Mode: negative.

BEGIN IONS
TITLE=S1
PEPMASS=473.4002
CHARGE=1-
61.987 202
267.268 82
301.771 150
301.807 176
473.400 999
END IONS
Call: Ion formula probably C31H53O3-. This scan alone may not settle the call. tR 468 s. Collision energy 40.

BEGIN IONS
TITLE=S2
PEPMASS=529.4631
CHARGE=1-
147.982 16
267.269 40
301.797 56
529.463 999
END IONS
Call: Ion formula probably C35H61O3-. This scan alone may not settle the call. tR 468 s. Collision energy 40.

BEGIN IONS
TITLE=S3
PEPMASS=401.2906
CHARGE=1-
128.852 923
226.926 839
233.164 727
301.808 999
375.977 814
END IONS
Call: Ion formula probably C22H41O6-. This scan alone may not settle the call. Some main peaks are unassigned, so the spectrum may be mixed. tR 468 s. Collision energy 40.

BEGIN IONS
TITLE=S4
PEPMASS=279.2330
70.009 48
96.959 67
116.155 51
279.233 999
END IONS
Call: Ion formula probably C18H31O2-. tR 468 s. Collision energy 40.

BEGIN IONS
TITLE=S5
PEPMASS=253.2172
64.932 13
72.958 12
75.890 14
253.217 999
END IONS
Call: Ion formula probably C16H29O2-. tR 469 s. Collision energy 40.

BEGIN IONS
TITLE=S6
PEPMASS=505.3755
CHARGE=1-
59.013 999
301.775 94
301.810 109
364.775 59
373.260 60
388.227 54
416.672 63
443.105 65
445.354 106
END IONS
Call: Ion formula probably C27H53O8-. This scan alone may not settle the call. tR 469 s. Collision energy 40.

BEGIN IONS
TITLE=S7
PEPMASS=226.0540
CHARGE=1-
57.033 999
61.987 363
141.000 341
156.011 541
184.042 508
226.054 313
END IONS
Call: Ion formula probably C10H12NO3S-. The call may need more than this one scan. tR 470 s. Collision energy 40.

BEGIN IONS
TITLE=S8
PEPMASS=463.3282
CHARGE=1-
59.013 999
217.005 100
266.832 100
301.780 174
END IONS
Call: Ion formula probably C24H47O8-. This scan alone may not settle the call. tR 470 s. Collision energy 40.

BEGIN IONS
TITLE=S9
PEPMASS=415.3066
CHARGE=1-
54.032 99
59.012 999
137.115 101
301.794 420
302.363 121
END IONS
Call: Ion formula probably C23H43O6-. tR 470 s. Collision energy 40.

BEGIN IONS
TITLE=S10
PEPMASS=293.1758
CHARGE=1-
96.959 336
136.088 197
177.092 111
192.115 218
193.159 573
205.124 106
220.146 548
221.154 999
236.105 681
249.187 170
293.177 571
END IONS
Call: Mass differences fit CO2 to 249.187. tR 471 s. Collision energy 40.

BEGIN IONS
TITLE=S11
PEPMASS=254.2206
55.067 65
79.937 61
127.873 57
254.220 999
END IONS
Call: Ion formula probably C16H29O2-. The selected precursor is its M+1 isotope peak. tR 471 s. Collision energy 40.

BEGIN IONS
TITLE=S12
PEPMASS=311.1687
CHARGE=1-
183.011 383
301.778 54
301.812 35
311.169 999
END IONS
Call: Likely formula C17H28O3S ([M-H]-, ion C17H27O3S-). This scan alone may not settle the call. (p = 0.77). tR 471 s. Collision energy 40.
Possible structures for C17H28O3S [M-H]- (probability): C11-LAS, CCCCCCC(CCCC)c1ccc(S(=O)(=O)O)cc1: 13%; 4-undecan-3-ylbenzenesulfonic acid, CCCCCCCCC(CC)c1ccc(S(=O)(=O)O)cc1: 7%; 4-undecylbenzenesulfonic acid, CCCCCCCCCCCc1ccc(S(=O)(=O)O)cc1: 4%; other: 76%
Peak formulas, by exact mass: 311.169: precursor; 183.011: C8H7O3S- (C9H20 lost)

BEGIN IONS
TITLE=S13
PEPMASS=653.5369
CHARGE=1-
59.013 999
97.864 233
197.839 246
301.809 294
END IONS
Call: Likely inorganic or metal-containing ion. (p = 0.65). tR 471 s. Collision energy 40.

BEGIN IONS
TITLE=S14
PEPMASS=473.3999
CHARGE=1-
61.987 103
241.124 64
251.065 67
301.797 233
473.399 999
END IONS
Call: Ion formula probably C31H53O3-. This scan alone may not settle the call. tR 472 s. Collision energy 40.

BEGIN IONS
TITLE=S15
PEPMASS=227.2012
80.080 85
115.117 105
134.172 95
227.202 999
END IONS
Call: Ion formula probably C14H27O2-. Possibly formed in the source. tR 472 s. Collision energy 40.

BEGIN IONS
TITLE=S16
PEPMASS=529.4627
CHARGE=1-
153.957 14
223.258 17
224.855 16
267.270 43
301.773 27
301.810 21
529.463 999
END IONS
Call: Likely formula C35H62O3 ([M-H]-, ion C35H61O3-). tR 472 s. Collision energy 40.

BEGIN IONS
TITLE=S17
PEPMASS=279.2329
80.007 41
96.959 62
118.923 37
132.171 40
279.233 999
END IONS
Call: Ion formula probably C18H31O2-. tR 473 s. Collision energy 40.

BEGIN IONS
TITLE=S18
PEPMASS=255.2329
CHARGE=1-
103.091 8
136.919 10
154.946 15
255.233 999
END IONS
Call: Ion formula probably C16H31O2-. tR 473 s. Collision energy 40.

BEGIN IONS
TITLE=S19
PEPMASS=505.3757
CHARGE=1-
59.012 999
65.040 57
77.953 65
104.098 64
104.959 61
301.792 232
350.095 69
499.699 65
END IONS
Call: Ion formula probably C27H53O8-. This scan alone may not settle the call. tR 474 s. Collision energy 40.

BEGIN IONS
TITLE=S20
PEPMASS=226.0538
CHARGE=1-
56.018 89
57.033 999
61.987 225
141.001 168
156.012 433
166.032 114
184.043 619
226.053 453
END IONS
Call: Ion formula probably C10H12NO3S-. The call may need more than this one scan. (p = 0.54). tR 474 s. Collision energy 40.
Peak formulas, by exact mass: 226.053: precursor; 184.043: C8H10NO2S- (C2H2O lost); 166.032: C8H8NOS- (C2H4O2 lost); 156.012: C6H6NO2S- (C4H6O lost); 141.001: C6H5O2S- (C4H7NO lost)

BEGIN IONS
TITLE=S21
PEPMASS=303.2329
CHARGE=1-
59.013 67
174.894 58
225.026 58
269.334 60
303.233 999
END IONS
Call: Ion formula probably C20H31O2-. This scan alone may not settle the call. tR 474 s. Collision energy 40.

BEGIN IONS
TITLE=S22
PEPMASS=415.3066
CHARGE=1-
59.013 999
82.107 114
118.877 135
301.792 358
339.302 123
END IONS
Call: Ion formula probably C23H43O6-. tR 474 s. Collision energy 40.

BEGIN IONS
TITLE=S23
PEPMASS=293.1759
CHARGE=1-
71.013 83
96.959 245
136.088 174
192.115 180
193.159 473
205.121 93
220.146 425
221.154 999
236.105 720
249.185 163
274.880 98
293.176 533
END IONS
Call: Mass differences fit CO2 to 249.185. tR 475 s. Collision energy 40.

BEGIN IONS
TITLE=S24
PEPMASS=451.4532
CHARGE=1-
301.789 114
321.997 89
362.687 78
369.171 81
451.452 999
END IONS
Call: Ion formula probably C30H59O2-. This scan alone may not settle the call. tR 475 s. Collision energy 40.

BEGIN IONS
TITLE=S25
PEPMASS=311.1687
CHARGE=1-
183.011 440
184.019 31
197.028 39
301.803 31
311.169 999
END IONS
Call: Likely formula C17H28O3S ([M-H]-, ion C17H27O3S-). Likely class: Benzene and substituted derivatives. This scan alone may not settle the call. (p = 0.93). tR 475 s. Collision energy 40.
Possible structures for C17H28O3S [M-H]- (probability): 4-undecan-3-ylbenzenesulfonic acid, CCCCCCCCC(CC)c1ccc(S(=O)(=O)O)cc1: 12%; 4-undecan-6-ylbenzenesulfonic acid, CCCCCC(CCCCC)c1ccc(S(=O)(=O)O)cc1: 10%; C11-LAS, CCCCCCC(CCCC)c1ccc(S(=O)(=O)O)cc1: 6%; 4-undecan-2-ylbenzenesulfonic acid, CCCCCCCCCC(C)c1ccc(S(=O)(=O)O)cc1: 6%; other: 66%
Peak formulas, by exact mass: 311.169: precursor; 197.028: C9H9O3S- (C8H18 lost); 183.011: C8H7O3S- (C9H20 lost)

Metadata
Instrument: Thermo Q Exactive HF hybrid Orbitrap
Run type: blank
Dataset: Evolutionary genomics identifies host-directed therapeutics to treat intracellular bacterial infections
